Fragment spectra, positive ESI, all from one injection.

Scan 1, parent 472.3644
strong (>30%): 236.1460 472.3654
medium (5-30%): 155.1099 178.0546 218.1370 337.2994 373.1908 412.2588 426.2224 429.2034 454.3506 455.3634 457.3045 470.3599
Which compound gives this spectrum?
Tentative composition C26H50NO6+. A better scan would help confirm this. Much of the strong signal is not assigned to this ion. Elutes at 345 s.

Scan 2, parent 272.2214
strong (>30%): 90.0540 [C3H8NO2+] 272.2195 [precursor]
medium (5-30%): 91.0585 183.1727 [C12H23O+]
weak (<5%): 92.0528 95.0846 131.0937 137.1284 211.2008 235.1977 237.2142 253.1645 254.2128 255.2311
Best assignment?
[M+H]+ of C15H29NO3; a weak lead is N-Dodecanoyl-N-methylglycine, CCCCCCCCCCCC(=O)N(C)CC(=O)O or something close to it. Class: Carboxylic acids and derivatives. A better scan would help confirm this. (p = 0.52). Elutes at 346 s.
Candidates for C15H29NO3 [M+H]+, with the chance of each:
N-Dodecanoyl-N-methylglycine, CCCCCCCCCCCC(=O)N(C)CC(=O)O: 0.47
not listed: 0.53

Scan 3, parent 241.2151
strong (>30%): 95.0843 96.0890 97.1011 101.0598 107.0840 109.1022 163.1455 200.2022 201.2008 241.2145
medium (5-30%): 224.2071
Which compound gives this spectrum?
Ion formula C15H29O2+; adduct and structure open. Elutes at 346 s.

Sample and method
Species: Homo sapiens
Acquired on: maXis
Preparation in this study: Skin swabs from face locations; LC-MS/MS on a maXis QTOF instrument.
Treatment: Colgate facial cleanser
Material: facial skin swab
Time: day 1, 24 hours after first use
Title: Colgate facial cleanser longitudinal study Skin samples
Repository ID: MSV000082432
